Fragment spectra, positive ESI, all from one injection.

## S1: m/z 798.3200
strong (>30%): 85.0286 [C4H5O2+] 86.0966 [C5H12N+] 132.1020 [C6H14NO2+] 145.0498 [C6H9O4+]
medium (5-30%): 97.0286 [C5H5O2+] 127.0393 [C6H7O3+] 163.0599 [C6H11O5+] 325.1142 [C12H21O10+]
Interpretation: Tentative composition C30H56NO23+. Observed at 23 s.

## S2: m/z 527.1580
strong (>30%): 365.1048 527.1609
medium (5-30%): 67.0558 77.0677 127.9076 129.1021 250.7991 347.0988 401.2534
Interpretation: Ranked ion formulas (unconfirmed): C26H28N2O8P+ 0.17. Losses from the precursor: C6H10O5 to 365.1048. Observed at 45 s.

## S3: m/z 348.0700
strong (>30%): 136.0619 [C5H6N5+]
medium (5-30%): 70.0655 [C4H8N+] 84.0811 [C5H10N+] 86.0966 [C5H12N+] 129.1024 [C6H13N2O+] 189.0872 [C7H13N2O4+] 217.0814
weak (<5%): 60.0448 [C2H6NO+] 84.0446 [C4H6NO+] 97.0288 [C5H5O2+] 126.0548 138.0530 147.1129 171.0771 [C7H11N2O3+]
Interpretation: Likely adenosine 5'-monophosphate, Nc1ncnc2c1ncn2C1OC(COP(=O)(O)O)C(O)C1O or a close isomer (C10H14N5O7P, [M+H]+). Class: Purine nucleotides. Observed at 49 s.
Chance of each structure for C10H14N5O7P [M+H]+: adenosine 5'-monophosphate, Nc1ncnc2c1ncn2C1OC(COP(=O)(O)O)C(O)C1O, p=50%; 2'-Adenylic acid, Nc1ncnc2c1ncn2C1OC(CO)C(O)C1OP(=O)(O)O, p=3%; other, p=47%

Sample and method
Species: Mus musculus
MS platform: Q Exactive
Extract: methanol-water (1:1)
Material: stomach
Method: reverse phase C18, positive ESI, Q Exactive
Study: ABX 3D Mouse Plates 1-16
